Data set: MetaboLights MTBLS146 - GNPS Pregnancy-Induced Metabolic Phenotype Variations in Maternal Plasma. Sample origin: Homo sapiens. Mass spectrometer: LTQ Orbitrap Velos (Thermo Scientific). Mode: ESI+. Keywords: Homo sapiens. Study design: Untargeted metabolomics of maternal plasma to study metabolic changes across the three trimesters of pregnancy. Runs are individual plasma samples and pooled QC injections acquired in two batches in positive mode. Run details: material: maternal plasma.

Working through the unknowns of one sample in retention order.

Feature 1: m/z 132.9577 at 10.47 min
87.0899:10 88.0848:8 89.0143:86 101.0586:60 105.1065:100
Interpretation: Reads as inorganic or metal-containing ion. A better scan would help confirm this.

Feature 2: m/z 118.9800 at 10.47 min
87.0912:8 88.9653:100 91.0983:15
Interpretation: Reads as inorganic or metal-containing ion.

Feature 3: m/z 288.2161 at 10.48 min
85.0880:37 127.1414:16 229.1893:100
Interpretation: Tentative composition C15H30NO4+. A better scan would help confirm this. Some main peaks are unassigned, so the spectrum may be mixed.

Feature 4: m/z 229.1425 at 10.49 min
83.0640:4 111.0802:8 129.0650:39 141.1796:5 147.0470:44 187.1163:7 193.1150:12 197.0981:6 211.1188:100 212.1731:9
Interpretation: Tentative composition C12H21O4+. A better scan would help confirm this. Some main peaks are unassigned, so the spectrum may be mixed.

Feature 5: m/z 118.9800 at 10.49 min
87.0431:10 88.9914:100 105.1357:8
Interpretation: Reads as inorganic or metal-containing ion. A better scan would help confirm this.

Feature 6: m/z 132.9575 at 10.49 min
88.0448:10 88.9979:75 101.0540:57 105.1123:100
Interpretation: Reads as inorganic or metal-containing ion. A better scan would help confirm this.

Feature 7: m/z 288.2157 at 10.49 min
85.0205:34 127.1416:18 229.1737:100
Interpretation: Tentative composition C15H30NO4+. A better scan would help confirm this. Some main peaks are unassigned, so the spectrum may be mixed.

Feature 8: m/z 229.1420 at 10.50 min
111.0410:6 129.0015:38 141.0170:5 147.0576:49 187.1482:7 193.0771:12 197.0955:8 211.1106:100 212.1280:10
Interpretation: Ion formula C12H21O4+; adduct and structure open. A better scan would help confirm this. Some main peaks are unassigned, so the spectrum may be mixed.
